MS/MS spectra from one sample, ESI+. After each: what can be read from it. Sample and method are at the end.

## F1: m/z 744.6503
peakList = [(105.000,999,"C3H5O2S+"),(71.086,302,"C5H11+"),(85.101,241,"C6H13+"),(57.071,198,"C4H9+"),(73.029,128,"C3H5O2+"),(97.101,114,"C7H13+"),(123.011,91,"C3H7O3S+"),(83.086,85,"C6H11+"),(111.117,78,"C8H15+"),(69.070,63,"C5H9+"),(77.006,52,"C2H5OS+"),(99.117,50,"C7H15+"),(89.006,40,"C3H5OS+"),(113.133,31),(107.016,26),(125.132,24),(184.073,23),(61.011,20),(95.086,19),(55.018,19),(127.148,17),(159.011,16),(177.021,16),(105.070,15),(106.004,15),(89.060,15),(429.302,15),(81.070,14),(58.996,12),(147.047,12)]
Call: C44H90NO5S+; most likely C44H86O5S as [M+NH4]+. No structure assigned. Retention time: 9.8 min.

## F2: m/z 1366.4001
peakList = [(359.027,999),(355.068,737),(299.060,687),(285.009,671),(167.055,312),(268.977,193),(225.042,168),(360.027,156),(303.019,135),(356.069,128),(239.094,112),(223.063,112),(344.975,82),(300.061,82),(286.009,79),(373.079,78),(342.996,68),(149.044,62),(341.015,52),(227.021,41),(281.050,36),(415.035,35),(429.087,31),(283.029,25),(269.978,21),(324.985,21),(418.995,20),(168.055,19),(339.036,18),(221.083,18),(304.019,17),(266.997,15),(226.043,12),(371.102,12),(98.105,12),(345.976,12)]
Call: Likely siloxane background ion. Retention time: 9.8 min.

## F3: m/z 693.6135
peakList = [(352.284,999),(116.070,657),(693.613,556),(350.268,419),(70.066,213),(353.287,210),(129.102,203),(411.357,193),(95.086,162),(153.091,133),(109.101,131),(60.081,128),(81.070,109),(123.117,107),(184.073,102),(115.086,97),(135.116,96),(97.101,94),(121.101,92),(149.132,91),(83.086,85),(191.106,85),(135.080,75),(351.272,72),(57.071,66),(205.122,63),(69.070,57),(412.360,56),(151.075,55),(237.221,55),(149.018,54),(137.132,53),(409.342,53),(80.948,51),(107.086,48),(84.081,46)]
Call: Small ions: 149.132 C11H17+, 137.132 C10H17+, 135.116 C10H15+, 129.102 C6H13N2O+, 116.070 C5H10NO2+, 115.086 C5H11N2O+, 109.101 C8H13+, 97.101 C7H13+, 95.086 C7H11+, 83.086 C6H11+, 81.070 C6H9+, 70.066 C4H8N+, 69.070 C5H9+, 60.081 C3H10N+. Candidate ion formulas, none certain: C42H81N2O5+ (95% of fragment height). Retention time: 10.4 min.

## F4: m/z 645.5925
peakList = [(98.984,999,"H4O4P+"),(71.086,146,"C5H11+"),(57.070,114,"C4H9+"),(85.101,110,"C6H13+"),(116.995,49),(441.290,40),(347.176,30),(99.117,18),(147.117,16),(291.113,16),(265.192,16),(140.010,15),(159.041,13),(137.068,12),(591.400,11)]
Call: C39H82O4P+; most likely C39H81O4P as [M+H]+. No structure assigned. Class: Organic phosphoric acids and derivatives. Retention time: 10.0 min.
Candidates for C39H81O4P [M+H]+, with the chance of each: tris(11-methyldodecyl) phosphate, CC(C)CCCCCCCCCCOP(=O)(OCCCCCCCCCCC(C)C)OCCCCCCCCCCC(C)C, p=6%; tritridecyl phosphate, CCCCCCCCCCCCCOP(=O)(OCCCCCCCCCCCCC)OCCCCCCCCCCCCC, p=5%; other, p=89%

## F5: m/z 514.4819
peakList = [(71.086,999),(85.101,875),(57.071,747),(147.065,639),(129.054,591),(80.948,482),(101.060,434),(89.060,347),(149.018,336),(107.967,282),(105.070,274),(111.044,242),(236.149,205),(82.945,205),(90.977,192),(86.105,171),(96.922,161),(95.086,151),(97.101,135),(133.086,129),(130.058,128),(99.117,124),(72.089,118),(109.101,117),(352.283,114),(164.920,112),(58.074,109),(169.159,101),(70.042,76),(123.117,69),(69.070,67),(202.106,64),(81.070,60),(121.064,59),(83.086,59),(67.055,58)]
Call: Small ions: 169.159 C11H21O+, 133.086 C6H13O3+, 129.054 C6H9O3+, 121.064 C8H9O+, 111.044 C6H7O2+, 109.101 C8H13+, 105.070 C8H9+, 101.060 C5H9O2+, 99.117 C7H15+, 97.101 C7H13+, 95.086 C7H11+, 89.060 C4H9O2+, 85.101 C6H13+, 83.086 C6H11+, 81.070 C6H9+, 71.086 C5H11+, 69.070 C5H9+, 67.055 C5H7+. Retention time: 10.4 min.

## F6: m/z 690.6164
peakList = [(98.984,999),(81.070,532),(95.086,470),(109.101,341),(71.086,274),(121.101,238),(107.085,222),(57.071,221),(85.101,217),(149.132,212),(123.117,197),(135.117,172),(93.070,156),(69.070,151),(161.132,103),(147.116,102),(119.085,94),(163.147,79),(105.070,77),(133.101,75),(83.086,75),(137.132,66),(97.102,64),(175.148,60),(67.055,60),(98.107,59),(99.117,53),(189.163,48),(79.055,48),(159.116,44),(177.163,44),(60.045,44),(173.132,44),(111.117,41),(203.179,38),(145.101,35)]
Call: Small ions: 163.147 C12H19+, 161.132 C12H17+, 149.132 C11H17+, 147.116 C11H15+, 135.117 C10H15+, 133.101 C10H13+, 119.085 C9H11+, 109.101 C8H13+, 107.085 C8H11+, 105.070 C8H9+, 99.117 C7H15+, 97.102 C7H13+, 95.086 C7H11+, 93.070 C7H9+, 85.101 C6H13+, 83.086 C6H11+, 81.070 C6H9+, 71.086 C5H11+, 69.070 C5H9+, 67.055 C5H7+, 57.071 C4H9+. Retention time: 9.8 min.

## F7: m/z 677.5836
peakList = [(153.090,999,"C9H13O2+"),(163.148,367,"C12H19+"),(149.132,332,"C11H17+"),(135.080,329,"C9H11O+"),(95.086,262,"C7H11+"),(151.075,259,"C9H11O2+"),(109.101,248,"C8H13+"),(135.116,222,"C10H15+"),(123.117,202),(191.106,173,"C12H15O2+"),(121.101,170),(205.122,153,"C13H17O2+"),(81.070,141,"C6H9+"),(107.085,138,"C8H11+"),(191.179,121,"C14H23+"),(177.163,94,"C13H21+"),(137.132,88,"C10H17+"),(177.090,79,"C11H13O2+"),(205.194,76,"C15H25+"),(97.101,68,"C7H13+"),(83.086,65,"C6H11+"),(219.137,63,"C14H19O2+"),(247.241,62,"C18H31+"),(189.127,56,"C13H17O+"),(93.070,56,"C7H9+"),(265.252,53,"C18H33O+"),(175.111,52,"C12H15O+"),(457.366,50,"C30H49O3+"),(154.094,49),(187.111,47,"C13H15O+"),(115.086,44),(69.070,44,"C5H9+"),(111.117,41,"C8H15+"),(165.090,36),(71.086,32),(57.071,30)]
Call: C46H77O3+; most likely C46H76O3 as [M+H]+. No structure assigned. Retention time: 10.5 min.
Candidates for C46H76O3 [M+H]+, with the chance of each: CCCCCCCCCCCCCCCCCC(=O)Oc1cc2c(c(C)c1C)OC(C)(CCC=C(C)CCC=C(C)CCC=C(C)C)CC2 (in silico), p=14%; CC(C)=CCCC(C)=CCCC(C)=CCCC(=O)Oc1c(C)c(C)c2c(c1C)CCC(C)(CCCC(C)CCCC(C)CCCC(C)C)O2, p=4%; other, p=82%

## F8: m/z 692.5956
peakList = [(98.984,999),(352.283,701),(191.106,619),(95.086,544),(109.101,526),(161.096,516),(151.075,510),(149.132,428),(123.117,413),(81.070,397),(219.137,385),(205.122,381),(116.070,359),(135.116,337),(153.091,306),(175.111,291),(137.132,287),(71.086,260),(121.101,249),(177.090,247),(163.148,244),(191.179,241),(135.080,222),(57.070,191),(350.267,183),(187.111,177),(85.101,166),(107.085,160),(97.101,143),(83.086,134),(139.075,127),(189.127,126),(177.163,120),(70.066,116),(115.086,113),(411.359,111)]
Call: Small ions: 163.148 C12H19+, 149.132 C11H17+, 137.132 C10H17+, 135.116 C10H15+, 135.080 C9H11O+, 116.070 C5H10NO2+, 115.086 C5H11N2O+, 109.101 C8H13+, 107.085 C8H11+, 97.101 C7H13+, 95.086 C7H11+, 85.101 C6H13+, 83.086 C6H11+, 81.070 C6H9+, 71.086 C5H11+, 70.066 C4H8N+, 57.070 C4H9+. Retention time: 9.9 min.

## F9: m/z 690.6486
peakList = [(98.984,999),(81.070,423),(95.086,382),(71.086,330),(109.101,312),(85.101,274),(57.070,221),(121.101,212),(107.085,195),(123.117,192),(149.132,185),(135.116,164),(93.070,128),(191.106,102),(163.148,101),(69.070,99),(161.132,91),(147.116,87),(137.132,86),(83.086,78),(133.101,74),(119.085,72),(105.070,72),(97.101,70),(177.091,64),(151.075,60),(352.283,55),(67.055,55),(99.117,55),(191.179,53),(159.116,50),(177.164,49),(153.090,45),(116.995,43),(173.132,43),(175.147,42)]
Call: Small ions: 163.148 C12H19+, 161.132 C12H17+, 149.132 C11H17+, 147.116 C11H15+, 137.132 C10H17+, 135.116 C10H15+, 133.101 C10H13+, 119.085 C9H11+, 109.101 C8H13+, 107.085 C8H11+, 105.070 C8H9+, 99.117 C7H15+, 97.101 C7H13+, 95.086 C7H11+, 93.070 C7H9+, 85.101 C6H13+, 83.086 C6H11+, 81.070 C6H9+, 71.086 C5H11+, 69.070 C5H9+, 67.055 C5H7+, 57.070 C4H9+. Retention time: 9.8 min.

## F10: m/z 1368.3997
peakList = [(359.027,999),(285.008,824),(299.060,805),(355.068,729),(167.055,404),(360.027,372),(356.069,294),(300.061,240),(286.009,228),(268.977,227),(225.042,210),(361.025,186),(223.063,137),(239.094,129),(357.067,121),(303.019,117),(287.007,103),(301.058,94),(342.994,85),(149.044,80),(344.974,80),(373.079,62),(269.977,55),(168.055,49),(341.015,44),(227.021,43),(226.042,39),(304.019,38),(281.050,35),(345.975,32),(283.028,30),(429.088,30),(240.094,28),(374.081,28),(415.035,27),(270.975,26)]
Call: Likely siloxane background ion. Retention time: 9.8 min.

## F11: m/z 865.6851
peakList = [(865.686,999,"C53H94NaO7+ (precursor)"),(469.312,215,"C24H46NaO7+"),(95.086,35,"C7H11+"),(470.316,32),(81.070,23,"C6H9+"),(109.101,23,"C8H13+"),(197.081,21,"C10H13O4+"),(311.293,15,"C20H39O2+"),(123.117,15),(149.018,13),(71.086,13,"C5H11+"),(105.070,13,"C8H9+"),(83.086,12,"C6H11+"),(80.948,11),(121.101,11),(97.101,11,"C7H13+"),(85.101,11,"C6H13+"),(70.027,10),(135.116,10,"C10H15+"),(289.086,9),(89.060,8),(69.071,7)]
Call: [M+Na]+ of C53H94O7; a weak lead is CCCCCCCCCCCCCCCCCC(=O)OCC1OC(OC2CCC3(C)C(=CCC4C3CCC3(C)C(C(C)CCC(CC)C(C)C)CCC43)C2)C(O)C(O)C1O or something close to it. Retention time: 10.5 min.
Candidates for C53H94O7 [M+Na]+, with the chance of each: CCCCCCCCCCCCCCCCCC(=O)OCC1OC(OC2CCC3(C)C(=CCC4C3CCC3(C)C(C(C)CCC(CC)C(C)C)CCC43)C2)C(O)C(O)C1O, p=62%; CCCCCCCCCCCCCCCCCCC(=O)OCC1OC(OC2CCC3(C)C(=CCC4C3CCC3(C)C(C(C)CCC(C)C(C)C)CCC43)C2)C(O)C(O)C1O, p=4%; other, p=34%

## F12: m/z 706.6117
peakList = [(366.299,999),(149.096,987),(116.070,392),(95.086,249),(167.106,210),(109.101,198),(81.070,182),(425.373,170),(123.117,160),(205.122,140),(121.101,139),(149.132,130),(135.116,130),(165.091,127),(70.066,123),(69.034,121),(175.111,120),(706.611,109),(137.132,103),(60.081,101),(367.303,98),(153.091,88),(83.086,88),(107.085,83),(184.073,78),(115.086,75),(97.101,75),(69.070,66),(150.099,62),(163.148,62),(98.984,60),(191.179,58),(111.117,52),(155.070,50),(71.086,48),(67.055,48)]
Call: Candidate ion formulas, none certain: C47H80NO3+ (92% of fragment height). If C47H80NO3+: fragment formulas: 366.299 C22H40NO3+, 205.122 C13H17O2+, 191.179 C14H23+, 175.111 C12H15O+, 167.106 C10H15O2+, 165.091 C10H13O2+, 163.148 C12H19+, 155.070 C8H11O3+, 153.091 C9H13O2+, 149.132 C11H17+, 149.096 C10H13O+, 137.132 C10H17+, 135.116 C10H15+, 111.117 C8H15+, 109.101 C8H13+, 107.085 C8H11+, 97.101 C7H13+, 95.086 C7H11+, 83.086 C6H11+, 81.070 C6H9+, 71.086 C5H11+, 69.070 C5H9+, 69.034 C4H5O+, 67.055 C5H7+. Retention time: 10.2 min.

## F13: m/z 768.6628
peakList = [(151.075,999,"C9H11O2+"),(95.086,530,"C7H11+"),(81.070,472,"C6H9+"),(109.101,377,"C8H13+"),(191.106,342,"C12H15O2+"),(123.117,301),(149.132,236,"C11H17+"),(121.101,228),(236.149,224),(135.116,209,"C10H15+"),(107.085,175,"C8H11+"),(503.410,141,"C35H53NO+•"),(104.107,135),(205.122,134,"C13H17O2+"),(502.405,132,"C35H52NO+"),(69.070,132,"C5H9+"),(69.034,122,"C4H5O+"),(163.148,113,"C12H19+"),(137.132,111,"C10H17+"),(106.086,108),(93.070,103,"C7H9+"),(501.398,103,"C35H51NO+•"),(237.151,97),(147.116,92,"C11H15+"),(97.101,90,"C7H13+"),(83.086,89,"C6H11+"),(161.132,79,"C12H17+"),(177.163,77,"C13H21+"),(119.085,73,"C9H11+"),(67.055,73,"C5H7+"),(485.398,70),(484.394,68,"C35H50N+"),(57.071,63,"C4H9+"),(71.086,63,"C5H11+"),(144.102,63),(500.394,62)]
Call: C53H86NO2+; most likely C53H82O2 as [M+NH4]+. No structure assigned. Retention time: 9.8 min.
Candidates for C53H82O2 [M+NH4]+, with the chance of each: plastochromanol 8, CC(C)=CCCC(C)=CCCC(C)=CCCC(C)=CCCC(C)=CCCC(C)=CCCC(C)=CCCC(C)=CCCC1(C)CCc2cc(O)c(C)c(C)c2O1, p=25%; plastoquinol-9, CC(C)=CCCC(C)=CCCC(C)=CCCC(C)=CCCC(C)=CCCC(C)=CCCC(C)=CCCC(C)=CCCC(C)=CCc1cc(O)c(C)c(C)c1O, p=22%; other, p=53%

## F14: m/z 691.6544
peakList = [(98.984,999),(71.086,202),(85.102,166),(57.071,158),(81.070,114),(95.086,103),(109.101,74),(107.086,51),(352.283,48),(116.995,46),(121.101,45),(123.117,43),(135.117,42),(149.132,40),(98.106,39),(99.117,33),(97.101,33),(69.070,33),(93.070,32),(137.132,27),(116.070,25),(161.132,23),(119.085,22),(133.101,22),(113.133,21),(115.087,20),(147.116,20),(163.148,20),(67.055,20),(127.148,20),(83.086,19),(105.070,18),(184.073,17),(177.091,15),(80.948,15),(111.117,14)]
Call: Small ions: 109.101 C8H13+, 107.086 C8H11+, 95.086 C7H11+, 85.102 C6H13+, 81.070 C6H9+, 71.086 C5H11+, 57.071 C4H9+. Retention time: 9.9 min.

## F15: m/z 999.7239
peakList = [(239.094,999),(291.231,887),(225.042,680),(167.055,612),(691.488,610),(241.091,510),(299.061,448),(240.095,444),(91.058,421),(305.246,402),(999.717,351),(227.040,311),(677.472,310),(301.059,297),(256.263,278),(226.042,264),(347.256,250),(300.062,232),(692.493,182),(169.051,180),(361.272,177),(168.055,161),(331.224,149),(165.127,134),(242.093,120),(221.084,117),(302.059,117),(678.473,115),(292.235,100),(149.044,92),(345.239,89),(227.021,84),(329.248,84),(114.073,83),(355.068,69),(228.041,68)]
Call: Unassigned. Retention time: 9.9 min.

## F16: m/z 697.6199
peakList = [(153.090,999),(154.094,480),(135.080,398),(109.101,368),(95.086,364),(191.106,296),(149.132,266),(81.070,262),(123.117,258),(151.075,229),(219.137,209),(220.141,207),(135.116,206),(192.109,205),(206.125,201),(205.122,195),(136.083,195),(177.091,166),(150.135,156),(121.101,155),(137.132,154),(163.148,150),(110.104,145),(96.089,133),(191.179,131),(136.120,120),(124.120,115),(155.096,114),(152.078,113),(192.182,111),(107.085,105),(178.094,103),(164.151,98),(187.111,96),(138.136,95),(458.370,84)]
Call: Small ions: 163.148 C12H19+, 149.132 C11H17+, 137.132 C10H17+, 135.116 C10H15+, 135.080 C9H11O+, 109.101 C8H13+, 107.085 C8H11+, 95.086 C7H11+, 81.070 C6H9+. Retention time: 10.5 min.

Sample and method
Source: Mus musculus
Acquired on: Q Exactive Plus
Study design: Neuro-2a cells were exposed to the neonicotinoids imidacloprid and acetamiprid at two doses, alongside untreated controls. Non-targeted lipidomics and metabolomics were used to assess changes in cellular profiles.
Treatment: acetamiprid
Strain: Neuro-2a
Material: cells
Data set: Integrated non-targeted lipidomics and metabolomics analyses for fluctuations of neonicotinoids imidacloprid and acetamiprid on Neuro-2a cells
